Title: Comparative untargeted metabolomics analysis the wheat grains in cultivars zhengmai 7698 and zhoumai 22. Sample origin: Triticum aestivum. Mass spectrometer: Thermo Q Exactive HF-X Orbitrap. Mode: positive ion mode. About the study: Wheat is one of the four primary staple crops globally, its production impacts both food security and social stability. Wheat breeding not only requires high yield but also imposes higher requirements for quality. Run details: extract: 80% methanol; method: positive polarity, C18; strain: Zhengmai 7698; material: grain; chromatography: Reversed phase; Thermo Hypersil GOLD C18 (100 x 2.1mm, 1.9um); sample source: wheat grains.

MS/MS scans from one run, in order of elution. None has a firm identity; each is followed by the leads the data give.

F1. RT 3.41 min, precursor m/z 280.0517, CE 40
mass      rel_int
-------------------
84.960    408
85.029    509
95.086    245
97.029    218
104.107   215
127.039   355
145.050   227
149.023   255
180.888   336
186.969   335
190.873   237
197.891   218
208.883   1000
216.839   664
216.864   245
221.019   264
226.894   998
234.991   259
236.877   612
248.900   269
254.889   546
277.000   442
Unknown. The spectrum may be mixed.

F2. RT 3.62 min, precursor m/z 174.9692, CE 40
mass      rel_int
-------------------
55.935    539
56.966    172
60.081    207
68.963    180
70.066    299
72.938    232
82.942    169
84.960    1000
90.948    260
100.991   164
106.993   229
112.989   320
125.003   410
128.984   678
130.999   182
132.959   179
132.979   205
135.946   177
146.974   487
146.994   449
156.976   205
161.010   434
Losses from the precursor: CO to 146.974. The spectrum may be mixed.

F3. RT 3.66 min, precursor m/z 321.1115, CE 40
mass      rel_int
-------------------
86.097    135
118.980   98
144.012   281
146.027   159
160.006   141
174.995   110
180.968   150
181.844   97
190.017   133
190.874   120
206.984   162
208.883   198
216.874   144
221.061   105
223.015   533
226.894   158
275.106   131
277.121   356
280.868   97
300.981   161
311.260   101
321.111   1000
Losses from the precursor: CH2O2 to 275.106. By mass alone: 86.097 C5H12N+. Possible markers: 86.097 (leucine or isoleucine immonium).

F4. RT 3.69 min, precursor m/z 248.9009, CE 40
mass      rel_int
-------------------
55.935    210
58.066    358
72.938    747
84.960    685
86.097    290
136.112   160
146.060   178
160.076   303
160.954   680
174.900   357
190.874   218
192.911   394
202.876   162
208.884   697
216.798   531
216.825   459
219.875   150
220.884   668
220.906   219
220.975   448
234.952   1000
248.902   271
Likely inorganic or metal-containing ion. Estimated probability 0.80. The spectrum may be mixed.

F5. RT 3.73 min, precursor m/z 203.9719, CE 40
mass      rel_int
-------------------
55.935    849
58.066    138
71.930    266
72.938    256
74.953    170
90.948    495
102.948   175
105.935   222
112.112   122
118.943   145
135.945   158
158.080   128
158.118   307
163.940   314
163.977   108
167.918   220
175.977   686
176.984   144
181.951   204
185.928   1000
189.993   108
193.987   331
Likely inorganic or metal-containing ion. Estimated probability 0.80. The spectrum may be mixed.

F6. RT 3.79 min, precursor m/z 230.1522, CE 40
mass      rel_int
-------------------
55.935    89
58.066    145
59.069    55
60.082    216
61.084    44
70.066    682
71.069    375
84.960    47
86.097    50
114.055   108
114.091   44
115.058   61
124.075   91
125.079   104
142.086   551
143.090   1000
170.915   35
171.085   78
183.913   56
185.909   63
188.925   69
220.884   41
By mass alone: 70.066 C4H8N+, 60.082 C3H10N+, 58.066 C3H8N+. Possible markers: 70.066 (proline immonium). The spectrum may be mixed.

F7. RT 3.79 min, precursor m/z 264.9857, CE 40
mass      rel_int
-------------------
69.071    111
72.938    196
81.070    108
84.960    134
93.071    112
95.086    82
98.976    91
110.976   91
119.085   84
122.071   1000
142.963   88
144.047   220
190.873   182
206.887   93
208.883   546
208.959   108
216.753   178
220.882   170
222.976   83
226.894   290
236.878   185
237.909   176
Unknown. The spectrum may be mixed.

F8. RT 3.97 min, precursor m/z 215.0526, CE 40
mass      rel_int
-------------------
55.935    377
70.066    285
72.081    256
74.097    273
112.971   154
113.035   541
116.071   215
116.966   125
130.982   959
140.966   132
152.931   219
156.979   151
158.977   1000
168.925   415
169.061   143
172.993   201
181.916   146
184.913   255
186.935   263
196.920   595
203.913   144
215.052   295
By mass alone: 169.061 C7H9N2O3+, 113.035 C4H5N2O2+. The spectrum may be mixed.

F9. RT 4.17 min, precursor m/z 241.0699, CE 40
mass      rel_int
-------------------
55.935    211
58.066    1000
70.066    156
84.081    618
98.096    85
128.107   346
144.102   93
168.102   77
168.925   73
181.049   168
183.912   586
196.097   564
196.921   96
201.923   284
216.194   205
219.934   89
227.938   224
By mass alone: 70.066 C4H8N+, 58.066 C3H8N+. Possible markers: 70.066 (proline immonium). The spectrum may be mixed.

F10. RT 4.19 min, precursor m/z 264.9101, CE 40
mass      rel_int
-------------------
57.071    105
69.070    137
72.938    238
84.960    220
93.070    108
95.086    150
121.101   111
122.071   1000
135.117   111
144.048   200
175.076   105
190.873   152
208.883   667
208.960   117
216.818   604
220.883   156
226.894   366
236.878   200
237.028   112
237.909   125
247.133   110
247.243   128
By mass alone: 57.071 C4H9+. The spectrum may be mixed.

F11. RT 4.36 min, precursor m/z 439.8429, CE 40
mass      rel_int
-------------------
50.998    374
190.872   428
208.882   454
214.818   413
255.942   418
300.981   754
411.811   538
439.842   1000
Likely inorganic or metal-containing ion. Estimated probability 0.65.

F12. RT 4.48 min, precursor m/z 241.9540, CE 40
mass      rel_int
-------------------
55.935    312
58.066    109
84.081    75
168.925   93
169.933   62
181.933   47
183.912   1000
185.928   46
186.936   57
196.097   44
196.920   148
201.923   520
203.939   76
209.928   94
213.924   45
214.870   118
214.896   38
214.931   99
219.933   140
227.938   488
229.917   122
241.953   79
Likely inorganic or metal-containing ion. Estimated probability 0.80.

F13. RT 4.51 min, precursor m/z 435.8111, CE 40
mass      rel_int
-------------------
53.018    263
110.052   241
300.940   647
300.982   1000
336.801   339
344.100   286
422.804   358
Likely inorganic or metal-containing ion. Estimated probability 0.65.

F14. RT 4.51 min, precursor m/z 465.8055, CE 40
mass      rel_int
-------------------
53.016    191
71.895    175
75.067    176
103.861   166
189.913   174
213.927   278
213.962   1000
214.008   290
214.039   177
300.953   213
Likely inorganic or metal-containing ion. Estimated probability 0.65.

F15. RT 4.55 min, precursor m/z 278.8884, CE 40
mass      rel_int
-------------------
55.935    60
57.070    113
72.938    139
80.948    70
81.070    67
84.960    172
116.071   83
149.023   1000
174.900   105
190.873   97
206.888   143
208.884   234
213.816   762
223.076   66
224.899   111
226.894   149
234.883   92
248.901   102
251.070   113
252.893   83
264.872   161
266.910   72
Likely inorganic or metal-containing ion. Estimated probability 0.80. The spectrum may be mixed.

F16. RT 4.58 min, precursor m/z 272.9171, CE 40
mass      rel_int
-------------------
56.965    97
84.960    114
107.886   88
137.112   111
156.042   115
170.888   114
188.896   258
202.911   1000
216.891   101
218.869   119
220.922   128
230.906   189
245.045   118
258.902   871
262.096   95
Likely inorganic or metal-containing ion. Estimated probability 0.80. The spectrum may be mixed.

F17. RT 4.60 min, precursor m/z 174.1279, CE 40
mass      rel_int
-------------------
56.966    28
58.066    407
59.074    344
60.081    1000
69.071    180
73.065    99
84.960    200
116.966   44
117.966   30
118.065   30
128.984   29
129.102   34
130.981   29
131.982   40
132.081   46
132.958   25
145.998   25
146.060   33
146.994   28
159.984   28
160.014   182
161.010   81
Ion formula probably C12H16N+. The call may need more than this one scan. Estimated probability 0.76. The spectrum may be mixed.
Assigned peaks: 132.081 = C9H10N+ (C3H6 lost) | 69.071 = C5H9+ (C7H7N lost) | 60.081 = C3H10N+ (C9H6 lost) | 58.066 = C3H8N+ (C9H8 lost)

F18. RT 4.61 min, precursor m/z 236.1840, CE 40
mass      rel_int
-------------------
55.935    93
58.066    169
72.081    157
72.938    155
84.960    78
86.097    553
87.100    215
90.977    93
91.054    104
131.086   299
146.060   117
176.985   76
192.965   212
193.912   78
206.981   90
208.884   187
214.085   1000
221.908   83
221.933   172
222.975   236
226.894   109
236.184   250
Ion formula probably C14H23N2O+. What was isolated is the M+1 isotope of that ion. The spectrum may be mixed.

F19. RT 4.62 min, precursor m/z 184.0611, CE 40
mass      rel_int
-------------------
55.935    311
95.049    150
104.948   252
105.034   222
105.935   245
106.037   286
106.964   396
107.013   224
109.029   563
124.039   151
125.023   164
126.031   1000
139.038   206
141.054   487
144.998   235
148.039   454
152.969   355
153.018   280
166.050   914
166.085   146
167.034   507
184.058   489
Ion formula probably C8H10NO4+. Estimated probability 0.83. The spectrum may be mixed.
Assigned peaks: 167.034 = C8H7O4+ (NH3 lost) | 166.050 = C8H8NO3+ (H2O lost) | 153.018 = C7H5O4+ (CH5N lost) | 148.039 = C8H6NO2+ (2 H2O lost) | 141.054 = C7H9O3+ (HNCO lost) | 126.031 = C6H6O3+• | 125.023 = C6H5O3+ (C2H5NO lost) | 124.039 = C6H6NO2+ (C2H4O2 lost) | 109.029 = C6H5O2+ (C2H5NO2 lost) | 105.034 = C7H5O+ (CH5NO3 lost) | 95.049 = C6H7O+ (C2H3NO3 lost)

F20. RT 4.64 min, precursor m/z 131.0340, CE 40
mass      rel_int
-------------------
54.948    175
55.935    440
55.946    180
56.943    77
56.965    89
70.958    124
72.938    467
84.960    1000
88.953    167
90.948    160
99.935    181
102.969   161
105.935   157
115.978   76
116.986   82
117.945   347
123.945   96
Likely inorganic or metal-containing ion. Estimated probability 0.80. The spectrum may be mixed.

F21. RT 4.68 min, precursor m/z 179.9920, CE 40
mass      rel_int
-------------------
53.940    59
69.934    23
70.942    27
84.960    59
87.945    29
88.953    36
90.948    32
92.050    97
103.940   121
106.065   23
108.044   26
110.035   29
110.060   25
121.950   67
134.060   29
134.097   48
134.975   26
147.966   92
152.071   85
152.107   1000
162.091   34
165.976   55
Likely inorganic or metal-containing ion. Estimated probability 0.80. The spectrum may be mixed.

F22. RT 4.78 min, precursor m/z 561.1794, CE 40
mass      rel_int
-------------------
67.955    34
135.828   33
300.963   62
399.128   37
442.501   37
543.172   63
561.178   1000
Ion formula probably C22H34NaO15+.
